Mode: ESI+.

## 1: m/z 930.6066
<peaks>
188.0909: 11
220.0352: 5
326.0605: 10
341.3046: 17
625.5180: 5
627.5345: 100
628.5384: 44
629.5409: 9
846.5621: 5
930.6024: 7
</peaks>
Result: Ion C49H89NO13P+, likely [M+H]+ of C49H88NO13P; structure open. Likely class: Glycerophospholipids. Estimated probability 0.89. Eluted at 13.1 min.
Peak assignments: 188.0909: C8H14NO4+; 220.0352: C7H11NO5P+; 341.3046: C21H41O3+; 627.5345: C41H71O4+; 846.5621: C48H81NO9P+ loss of CH8O4; 930.6024: C49H89NO13P+ precursor
Ranked candidates for C49H88NO13P [M+H]+: 0.30 CCCCCC=CCC=CCC=CCC=CCCCC(=O)OC(COC(=O)CCCCCCCCCCCCCCCCC)COP(=O)(O)OCCNCC1(O)OCC(O)C(O)C1O; 0.70 none of these

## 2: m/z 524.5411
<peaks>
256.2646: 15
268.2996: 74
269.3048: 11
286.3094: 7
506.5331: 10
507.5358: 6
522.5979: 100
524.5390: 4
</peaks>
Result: Ion C34H70NO2+, likely [M+H]+ of C34H69NO2; structure open. Eluted at 12.3 min.

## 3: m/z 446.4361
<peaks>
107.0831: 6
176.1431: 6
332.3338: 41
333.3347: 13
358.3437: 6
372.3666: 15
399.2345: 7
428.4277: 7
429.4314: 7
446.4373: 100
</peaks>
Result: Tentative composition C30H56NO+. Estimated probability 0.56. Eluted at 11.4 min.
Peak assignments: 176.1431: C12H18N+; 332.3338: C23H42N+; 358.3437: C25H44N+ loss of C5H12O; 428.4277: C30H54N+ loss of H2O; 446.4373: C30H56NO+ precursor

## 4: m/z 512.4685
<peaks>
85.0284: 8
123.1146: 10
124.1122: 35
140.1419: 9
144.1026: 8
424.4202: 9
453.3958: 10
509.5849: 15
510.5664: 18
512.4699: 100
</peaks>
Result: Tentative composition C31H62NO4+. Eluted at 11.6 min.

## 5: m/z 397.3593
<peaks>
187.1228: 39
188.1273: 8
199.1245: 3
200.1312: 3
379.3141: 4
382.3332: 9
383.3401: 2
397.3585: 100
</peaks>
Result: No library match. Candidate ion formulas, none certain: C27H45N2+ 0.51. Top candidate: [M+H]+ of C27H44N2. Under C27H45N2+: main product ions: 383.3401 C26H43N2+, 199.1245 C13H15N2+, 187.1228 C12H15N2+. Eluted at 11.5 min.

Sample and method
Source given for the study: food metagenome
Mass spectrometer: maXis
Method: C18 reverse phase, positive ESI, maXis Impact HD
Material: food
Extract: ethanol-water
Project: GFOP - Food - Plate1-26;28
Tags: Food, Global FoodOmics, GFOP, Beverage
